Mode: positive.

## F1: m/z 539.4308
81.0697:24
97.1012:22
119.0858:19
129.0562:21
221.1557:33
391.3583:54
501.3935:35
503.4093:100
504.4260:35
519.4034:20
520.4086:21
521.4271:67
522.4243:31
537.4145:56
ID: Best ion formula, uncertain: C32H59O6+. Eluted at 626 s.

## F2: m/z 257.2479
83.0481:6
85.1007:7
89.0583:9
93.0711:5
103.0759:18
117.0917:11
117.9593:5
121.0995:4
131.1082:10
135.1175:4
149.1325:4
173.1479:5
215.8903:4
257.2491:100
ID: Composition C16H33O2+; not identified further. Eluted at 627 s.

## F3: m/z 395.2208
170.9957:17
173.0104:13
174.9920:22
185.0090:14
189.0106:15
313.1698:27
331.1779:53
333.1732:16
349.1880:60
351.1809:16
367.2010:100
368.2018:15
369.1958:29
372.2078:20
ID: Probably not a sample metabolite as such: iron adduct ion, FeC17H38N3O2Na+. Confidence 0.70. Eluted at 628 s.

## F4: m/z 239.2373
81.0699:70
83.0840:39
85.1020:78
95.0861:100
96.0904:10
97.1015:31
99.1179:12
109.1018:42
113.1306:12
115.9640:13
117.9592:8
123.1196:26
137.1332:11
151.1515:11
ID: Tentatively Palmitic acid, CCCCCCCCCCCCCCCC(=O)O or a related isomer (C16H32O2, [M+H-H2O]+). Likely class: Fatty Acyls. A better scan would help confirm this. Confidence 0.59. Eluted at 629 s.
Fragment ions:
- 81.0699 = C6H9+
- 85.1020 = C6H13+
- 95.0861 = C7H11+
- 97.1015 = C7H13+
- 99.1179 = C7H15+
- 109.1018 = C8H13+
- 137.1332 = C10H17+
Candidates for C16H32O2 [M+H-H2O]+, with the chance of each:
- 0.59 Palmitic acid, CCCCCCCCCCCCCCCC(=O)O
- 0.41 none of these

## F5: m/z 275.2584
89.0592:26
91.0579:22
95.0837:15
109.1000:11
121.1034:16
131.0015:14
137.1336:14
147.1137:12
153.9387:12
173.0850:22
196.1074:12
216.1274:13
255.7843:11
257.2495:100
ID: Best ion formula, uncertain: C16H35O3+. A better scan would help confirm this. Eluted at 629 s.

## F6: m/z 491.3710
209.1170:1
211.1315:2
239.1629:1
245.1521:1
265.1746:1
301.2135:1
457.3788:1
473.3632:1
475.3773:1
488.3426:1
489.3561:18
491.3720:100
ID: Best ion formula, uncertain: C28H52NaO5+. Eluted at 631 s.

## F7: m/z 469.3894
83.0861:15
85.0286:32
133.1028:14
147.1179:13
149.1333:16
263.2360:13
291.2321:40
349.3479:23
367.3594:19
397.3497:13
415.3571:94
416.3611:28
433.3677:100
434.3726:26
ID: Best ion formula, uncertain: C28H53O5+. Confidence 0.74. Eluted at 634 s.
Fragment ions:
- 83.0861 = C6H11+
- 85.0286 = C4H5O2+
- 147.1179 = C11H15+
- 149.1333 = C11H17+
- 349.3479 = C24H45O+
- 415.3571 = C28H47O2+
- 433.3677 = C28H49O3+

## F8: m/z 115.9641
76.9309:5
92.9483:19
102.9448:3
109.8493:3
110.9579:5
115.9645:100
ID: Reads as inorganic or metal-containing ion. Confidence 0.80. Eluted at 635 s.

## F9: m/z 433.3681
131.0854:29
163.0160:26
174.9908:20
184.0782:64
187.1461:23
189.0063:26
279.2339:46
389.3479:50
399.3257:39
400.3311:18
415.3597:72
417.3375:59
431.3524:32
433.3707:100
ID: By mass alone: 131.0854 C10H11+. Eluted at 636 s.

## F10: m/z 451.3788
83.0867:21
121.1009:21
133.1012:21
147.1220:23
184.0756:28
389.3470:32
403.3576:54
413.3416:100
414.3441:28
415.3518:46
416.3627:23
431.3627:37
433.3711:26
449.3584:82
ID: Composition C28H51O4+; not identified further. Eluted at 637 s.

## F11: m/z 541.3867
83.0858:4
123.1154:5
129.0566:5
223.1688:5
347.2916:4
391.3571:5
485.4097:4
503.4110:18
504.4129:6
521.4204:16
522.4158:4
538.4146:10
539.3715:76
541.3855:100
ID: Best ion formula, uncertain: C32H54NaO5+. This ion alone may not settle the call. Eluted at 640 s.

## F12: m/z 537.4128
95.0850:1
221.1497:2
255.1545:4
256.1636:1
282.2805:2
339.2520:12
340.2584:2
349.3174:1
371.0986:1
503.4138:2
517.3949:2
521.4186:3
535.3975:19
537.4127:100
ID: C30H58NaO6+; most likely C30H58O6 as [M+Na]+. No structure assigned. Eluted at 642 s.

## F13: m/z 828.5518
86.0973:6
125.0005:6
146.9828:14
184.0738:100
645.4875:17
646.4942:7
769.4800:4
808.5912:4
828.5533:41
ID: Best ion formula, uncertain: C46H80NNaO8P+. Likely class: Glycerophospholipids. Confidence 0.89. Eluted at 644 s.
Fragment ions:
- 86.0973 = C5H12N+
- 146.9828 = C2H5NaO4P+
- 769.4800 = C43H71NaO8P+
- 828.5533 = C46H80NNaO8P+ precursor

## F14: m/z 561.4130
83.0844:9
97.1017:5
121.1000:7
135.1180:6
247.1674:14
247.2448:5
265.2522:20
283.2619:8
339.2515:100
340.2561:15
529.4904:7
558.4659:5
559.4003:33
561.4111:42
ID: Best ion formula, uncertain: C32H58NaO6+. This ion alone may not settle the call. Confidence 0.56. Eluted at 645 s.
Fragment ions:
- 97.1017 = C7H13+
- 135.1180 = C10H15+
- 247.1674 = C14H24NaO2+
- 265.2522 = C18H33O+
- 339.2515 = C18H36NaO4+
- 561.4111 = C32H58NaO6+ precursor

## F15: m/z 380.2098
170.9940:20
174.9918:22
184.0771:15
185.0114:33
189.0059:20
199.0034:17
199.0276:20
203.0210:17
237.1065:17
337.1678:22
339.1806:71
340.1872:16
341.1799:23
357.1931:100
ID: Reads as metal adduct ion. Confidence 0.67. Eluted at 646 s.

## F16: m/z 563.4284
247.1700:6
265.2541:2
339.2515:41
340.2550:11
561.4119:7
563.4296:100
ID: Best ion formula, uncertain: C32H60NaO6+. Confidence 0.59. Eluted at 646 s.
Fragment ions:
- 247.1700 = C16H23O2+
- 265.2541 = C18H33O+
- 339.2515 = C18H36NaO4+
- 563.4296 = C32H60NaO6+ precursor

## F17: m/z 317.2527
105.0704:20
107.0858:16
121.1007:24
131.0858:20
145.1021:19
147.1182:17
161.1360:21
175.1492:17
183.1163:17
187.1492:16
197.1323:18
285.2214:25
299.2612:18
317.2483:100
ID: By mass alone: 107.0858 C8H11+, 105.0704 C8H9+. Eluted at 646 s.

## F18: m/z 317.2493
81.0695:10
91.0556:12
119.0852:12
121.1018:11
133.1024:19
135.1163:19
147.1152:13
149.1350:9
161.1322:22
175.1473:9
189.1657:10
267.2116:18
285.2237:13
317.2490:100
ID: Best ion formula, uncertain: C21H33O2+. A better scan would help confirm this. Eluted at 649 s.

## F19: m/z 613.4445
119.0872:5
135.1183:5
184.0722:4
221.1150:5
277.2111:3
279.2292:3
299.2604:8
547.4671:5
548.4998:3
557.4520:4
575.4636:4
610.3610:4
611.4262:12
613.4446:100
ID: No confident match or formula. Eluted at 650 s.

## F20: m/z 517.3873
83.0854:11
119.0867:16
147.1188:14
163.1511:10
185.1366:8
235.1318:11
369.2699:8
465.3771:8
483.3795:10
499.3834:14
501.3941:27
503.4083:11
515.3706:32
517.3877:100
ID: Best ion formula, uncertain: C30H54NaO5+. Eluted at 650 s.

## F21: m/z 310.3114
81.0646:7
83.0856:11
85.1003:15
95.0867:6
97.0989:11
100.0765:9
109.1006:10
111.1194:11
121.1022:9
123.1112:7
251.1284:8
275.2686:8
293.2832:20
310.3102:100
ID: Probably FA 20:1 amide, C20H39NO, as [M+H]+. Eluted at 651 s.

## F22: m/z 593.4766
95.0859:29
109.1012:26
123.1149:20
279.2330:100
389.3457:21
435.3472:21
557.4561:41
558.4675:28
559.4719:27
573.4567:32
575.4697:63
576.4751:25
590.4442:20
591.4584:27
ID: Composition C36H65O6+; not identified further. A better scan would help confirm this. Confidence 0.91. Eluted at 652 s.
Fragment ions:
- 95.0859 = C7H11+
- 109.1012 = C8H13+
- 279.2330 = C18H31O2+
- 435.3472 = C27H47O4+
- 557.4561 = C36H61O4+
- 558.4675 = C36H62O4+•
- 575.4697 = C36H63O5+

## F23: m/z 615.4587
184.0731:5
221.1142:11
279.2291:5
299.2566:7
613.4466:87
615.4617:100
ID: Best ion formula, uncertain: C36H64NaO6+. Eluted at 652 s.

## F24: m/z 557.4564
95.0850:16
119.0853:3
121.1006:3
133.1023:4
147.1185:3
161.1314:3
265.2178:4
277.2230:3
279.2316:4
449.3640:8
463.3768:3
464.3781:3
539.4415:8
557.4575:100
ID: Composition C36H61O4+; not identified further. A better scan would help confirm this. Eluted at 653 s.

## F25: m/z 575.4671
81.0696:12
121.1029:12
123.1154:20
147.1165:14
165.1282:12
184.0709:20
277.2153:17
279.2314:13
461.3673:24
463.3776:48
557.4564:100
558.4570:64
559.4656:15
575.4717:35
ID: Best ion formula, uncertain: C36H63O5+. Eluted at 653 s.

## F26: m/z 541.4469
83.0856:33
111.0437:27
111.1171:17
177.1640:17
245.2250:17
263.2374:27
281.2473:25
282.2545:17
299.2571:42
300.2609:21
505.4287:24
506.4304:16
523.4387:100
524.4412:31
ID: Best ion formula, uncertain: C32H61O6+. Eluted at 653 s.

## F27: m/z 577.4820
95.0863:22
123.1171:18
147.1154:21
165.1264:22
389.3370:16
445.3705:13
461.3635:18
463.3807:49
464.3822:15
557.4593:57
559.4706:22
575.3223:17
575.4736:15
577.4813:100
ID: Best ion formula, uncertain: C36H65O5+. Eluted at 654 s.

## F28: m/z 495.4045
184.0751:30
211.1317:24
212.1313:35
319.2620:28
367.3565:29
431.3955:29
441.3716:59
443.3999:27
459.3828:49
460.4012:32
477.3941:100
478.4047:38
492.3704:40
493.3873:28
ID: Best ion formula, uncertain: C30H55O5+. Eluted at 655 s.

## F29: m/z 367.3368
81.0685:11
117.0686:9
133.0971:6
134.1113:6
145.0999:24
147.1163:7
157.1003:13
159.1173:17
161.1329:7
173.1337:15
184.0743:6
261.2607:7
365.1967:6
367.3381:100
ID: Best ion formula, uncertain: C27H43+. Eluted at 658 s.

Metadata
Sample origin: Homo sapiens
Acquired on: maXis 4G
Preparation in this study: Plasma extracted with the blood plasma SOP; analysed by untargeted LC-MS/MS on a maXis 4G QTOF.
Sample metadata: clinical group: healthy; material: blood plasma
Data set: Nobel twin study blood plasma
Tags: blood, serum, twins, NAFLD, Cirrhosis
MassIVE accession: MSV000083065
